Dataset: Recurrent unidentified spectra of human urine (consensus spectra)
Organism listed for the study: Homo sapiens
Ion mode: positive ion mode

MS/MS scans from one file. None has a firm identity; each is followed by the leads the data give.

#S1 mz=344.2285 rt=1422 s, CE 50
strong (>30%): 89.0599 [C4H9O2+] 173.0135
medium (5-30%): 196.0294 80.9478
weak (<5%): 130.0863 133.0859 [C6H13O3+]
Tentatively heptaethylene glycol, OCCOCCOCCOCCOCCOCCOCCO (C14H30O8, [M+NH4]+). Class: Organooxygen compounds.
Structure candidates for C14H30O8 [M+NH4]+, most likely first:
heptaethylene glycol, OCCOCCOCCOCCOCCOCCOCCO: 0.69
something else: 0.31

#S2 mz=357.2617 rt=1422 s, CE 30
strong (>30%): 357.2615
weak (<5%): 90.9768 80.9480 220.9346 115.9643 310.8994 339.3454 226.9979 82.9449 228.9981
The ion is C18H38NaO5+. This ion alone may not settle the call.

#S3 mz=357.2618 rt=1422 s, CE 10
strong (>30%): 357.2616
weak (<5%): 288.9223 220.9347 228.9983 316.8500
The ion is C18H38NaO5+. This ion alone may not settle the call.

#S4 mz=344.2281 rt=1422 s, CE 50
strong (>30%): 89.0599 [C4H9O2+ (piece *CCOCCO)] 173.0134
medium (5-30%): 80.9478 196.0292 133.0857 [C6H13O3+ (piece *CCOCCOCCO)] 172.0054
weak (<5%): 157.9898 84.9596
[M+NH4]+ of C14H30O8, probably heptaethylene glycol, OCCOCCOCCOCCOCCOCCOCCO.
Structure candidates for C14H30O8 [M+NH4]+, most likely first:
heptaethylene glycol, OCCOCCOCCOCCOCCOCCOCCO: 0.71
something else: 0.29

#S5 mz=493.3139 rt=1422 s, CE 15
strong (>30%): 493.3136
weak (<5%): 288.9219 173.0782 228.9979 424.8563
The ion is C26H46NaO7+. A better scan would help confirm this.

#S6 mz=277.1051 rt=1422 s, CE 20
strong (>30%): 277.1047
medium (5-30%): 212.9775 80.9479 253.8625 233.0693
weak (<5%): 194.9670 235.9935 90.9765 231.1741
Reads as inorganic or metal-containing ion.

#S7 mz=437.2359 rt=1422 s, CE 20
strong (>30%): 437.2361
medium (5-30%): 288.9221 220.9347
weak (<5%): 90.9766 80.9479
Ion formula probably C18H38NaO10+. This ion alone may not settle the call.

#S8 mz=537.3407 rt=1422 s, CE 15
strong (>30%): 537.3400 [precursor]
weak (<5%): 173.0783 [C6H14NaO4+] 228.9978 178.2279
Ion formula probably C28H50NaO8+.
Structure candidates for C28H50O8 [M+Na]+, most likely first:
CC(C)(C)CC(C)(C)c1ccc(OCCOCCOCCOCCOCCOCCOCCO)cc1: 0.26
something else: 0.74

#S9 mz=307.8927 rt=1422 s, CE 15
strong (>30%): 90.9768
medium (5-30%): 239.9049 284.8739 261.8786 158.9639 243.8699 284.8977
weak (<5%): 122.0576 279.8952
Reads as inorganic or metal-containing ion.

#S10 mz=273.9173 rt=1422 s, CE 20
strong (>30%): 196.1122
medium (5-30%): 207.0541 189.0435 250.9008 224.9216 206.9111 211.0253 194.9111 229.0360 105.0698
Reads as inorganic or metal-containing ion.

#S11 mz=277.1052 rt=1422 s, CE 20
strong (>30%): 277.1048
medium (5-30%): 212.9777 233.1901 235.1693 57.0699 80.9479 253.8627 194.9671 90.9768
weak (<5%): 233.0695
Reads as inorganic or metal-containing ion. A better scan would help confirm this.

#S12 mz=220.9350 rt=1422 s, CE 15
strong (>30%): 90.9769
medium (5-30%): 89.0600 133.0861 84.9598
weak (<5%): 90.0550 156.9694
No confident formula. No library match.

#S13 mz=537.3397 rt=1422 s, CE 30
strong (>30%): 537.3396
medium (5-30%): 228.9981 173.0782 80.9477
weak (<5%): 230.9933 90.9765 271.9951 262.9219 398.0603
Ion formula probably C28H50NaO8+. A better scan would help confirm this.

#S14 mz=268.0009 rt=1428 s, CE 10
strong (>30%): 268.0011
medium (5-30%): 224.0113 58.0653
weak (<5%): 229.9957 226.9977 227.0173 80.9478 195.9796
Losses from the precursor: CO2 to 224.0113. Low-mass fragments fit 58.0653 C3H8N+. No confident formula. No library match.

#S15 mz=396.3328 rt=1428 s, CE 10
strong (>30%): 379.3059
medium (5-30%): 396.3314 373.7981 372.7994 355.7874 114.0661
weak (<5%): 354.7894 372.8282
Losses from the precursor: NH3 to 379.3059. Low-mass fragments fit 114.0661 C4H8N3O+. No confident formula. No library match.

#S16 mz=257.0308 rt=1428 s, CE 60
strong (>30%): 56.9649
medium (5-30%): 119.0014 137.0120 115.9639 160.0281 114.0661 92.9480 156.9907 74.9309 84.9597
Reads as inorganic or metal-containing ion. A better scan would help confirm this.

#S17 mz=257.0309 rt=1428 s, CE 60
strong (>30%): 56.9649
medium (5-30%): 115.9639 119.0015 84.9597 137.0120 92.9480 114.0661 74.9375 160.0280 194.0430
Reads as inorganic or metal-containing ion. A better scan would help confirm this.

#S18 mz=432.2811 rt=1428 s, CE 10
strong (>30%): 415.2541 [C18H39O10+ (loss of NH3)] 432.2810 [precursor]
medium (5-30%): 282.9056 296.8661 133.0859 [C6H13O3+ (piece *CCOCCOCCO)] 300.9146
weak (<5%): 288.9222
[M+NH4]+ of C18H38O10, probably Nonaethylene glycol, OCCOCCOCCOCCOCCOCCOCCOCCOCCO. Class: Organooxygen compounds. A better scan would help confirm this.
Structure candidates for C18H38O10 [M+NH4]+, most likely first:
Nonaethylene glycol, OCCOCCOCCOCCOCCOCCOCCOCCOCCO: 0.70
something else: 0.30

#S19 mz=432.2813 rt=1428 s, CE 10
strong (>30%): 415.2541 [C18H39O10+ (loss of NH3)] 432.2806 [precursor]
medium (5-30%): 228.9984 296.8654 364.9729 226.9513
weak (<5%): 133.0858 [C6H13O3+ (piece *CCOCCOCCO)] 288.9216
[M+NH4]+ of C18H38O10, probably Nonaethylene glycol, OCCOCCOCCOCCOCCOCCOCCOCCOCCO. A better scan would help confirm this.
Structure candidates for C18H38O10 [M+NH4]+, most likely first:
Nonaethylene glycol, OCCOCCOCCOCCOCCOCCOCCOCCOCCO: 0.70
something else: 0.30

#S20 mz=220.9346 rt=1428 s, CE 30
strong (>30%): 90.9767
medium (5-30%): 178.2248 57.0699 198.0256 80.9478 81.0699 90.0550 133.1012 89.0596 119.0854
No confident formula. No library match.

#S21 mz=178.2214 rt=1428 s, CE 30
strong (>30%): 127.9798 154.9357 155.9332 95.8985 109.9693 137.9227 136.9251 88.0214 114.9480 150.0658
No confident formula. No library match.

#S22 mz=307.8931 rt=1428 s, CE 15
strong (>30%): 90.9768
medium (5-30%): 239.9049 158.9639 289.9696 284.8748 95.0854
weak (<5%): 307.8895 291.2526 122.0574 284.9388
Reads as inorganic or metal-containing ion.

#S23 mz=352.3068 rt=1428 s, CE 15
strong (>30%): 335.2796 [C18H39O5+ (loss of NH3)]
medium (5-30%): 195.1230 [C8H19O5+ (loss of C10H23N)] 329.3236 89.0597 133.0859 329.9217 311.1267 114.0662
weak (<5%): 80.9479 177.1124
Tentatively 2-[2-[2-(2-decoxyethoxy)ethoxy]ethoxy]ethanol, CCCCCCCCCCOCCOCCOCCOCCO or a related isomer (C18H38O5, [M+NH4]+). Class: Organooxygen compounds. A better scan would help confirm this.
Structure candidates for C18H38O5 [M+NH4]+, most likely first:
2-[2-[2-(2-decoxyethoxy)ethoxy]ethoxy]ethanol, CCCCCCCCCCOCCOCCOCCOCCO: 0.56
2-[2-[2-[2-(8-methylnonoxy)ethoxy]ethoxy]ethoxy]ethanol, CC(C)CCCCCCCOCCOCCOCCOCCO: 0.06
something else: 0.38

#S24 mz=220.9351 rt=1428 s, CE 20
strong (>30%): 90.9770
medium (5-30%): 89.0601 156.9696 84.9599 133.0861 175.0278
Reads as inorganic or metal-containing ion. A better scan would help confirm this.

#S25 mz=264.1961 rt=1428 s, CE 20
strong (>30%): 58.0653 [C3H8N+]
medium (5-30%): 228.9981 264.1952 [precursor] 222.0185 204.0079
Tentatively Tramadol, COc1cccc(C2(O)CCCCC2CN(C)C)c1 (C16H25NO2, [M+H]+).
Structure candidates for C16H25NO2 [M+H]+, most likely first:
Tramadol, COc1cccc(C2(O)CCCCC2CN(C)C)c1: 0.55
CC1CCCC(CN(C)C)C1(O)c1cccc(O)c1: 0.12
Desvenlafaxine, CN(C)CC(c1ccc(O)cc1)C1(O)CCCCC1: 0.11
CC1CCC(CN(C)C)C(O)(c2cccc(O)c2)C1: 0.04
something else: 0.18

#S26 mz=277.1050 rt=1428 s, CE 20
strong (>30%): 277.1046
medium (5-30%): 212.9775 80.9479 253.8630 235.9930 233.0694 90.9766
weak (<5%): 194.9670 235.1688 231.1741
Reads as inorganic or metal-containing ion.

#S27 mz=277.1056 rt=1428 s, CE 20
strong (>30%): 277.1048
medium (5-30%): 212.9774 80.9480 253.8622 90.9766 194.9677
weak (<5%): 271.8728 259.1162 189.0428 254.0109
Reads as inorganic or metal-containing ion. A better scan would help confirm this.

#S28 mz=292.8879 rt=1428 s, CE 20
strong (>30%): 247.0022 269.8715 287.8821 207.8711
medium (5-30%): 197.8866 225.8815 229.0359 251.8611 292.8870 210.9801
Reads as inorganic or metal-containing ion.

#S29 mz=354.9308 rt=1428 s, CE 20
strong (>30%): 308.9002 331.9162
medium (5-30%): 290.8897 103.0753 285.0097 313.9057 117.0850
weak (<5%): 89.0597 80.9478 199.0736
Reads as inorganic or metal-containing ion.

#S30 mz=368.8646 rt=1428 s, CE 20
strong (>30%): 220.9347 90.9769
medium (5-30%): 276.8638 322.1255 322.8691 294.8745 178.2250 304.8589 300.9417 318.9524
Reads as inorganic or metal-containing ion.

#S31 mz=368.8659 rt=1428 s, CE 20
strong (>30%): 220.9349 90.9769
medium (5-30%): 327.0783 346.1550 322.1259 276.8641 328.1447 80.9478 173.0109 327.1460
Reads as inorganic or metal-containing ion.

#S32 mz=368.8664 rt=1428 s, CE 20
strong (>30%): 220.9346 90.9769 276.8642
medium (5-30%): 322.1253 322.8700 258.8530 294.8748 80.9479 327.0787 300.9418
Reads as inorganic or metal-containing ion.

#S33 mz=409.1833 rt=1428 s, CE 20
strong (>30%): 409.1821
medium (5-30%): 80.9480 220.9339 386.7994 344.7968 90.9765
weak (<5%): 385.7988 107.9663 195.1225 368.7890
Ion formula probably C16H34KO9+. This ion alone may not settle the call.

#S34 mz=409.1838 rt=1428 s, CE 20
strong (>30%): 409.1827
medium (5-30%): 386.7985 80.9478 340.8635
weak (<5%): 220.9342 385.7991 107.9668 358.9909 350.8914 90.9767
The ion is C16H34KO9+. This ion alone may not settle the call.
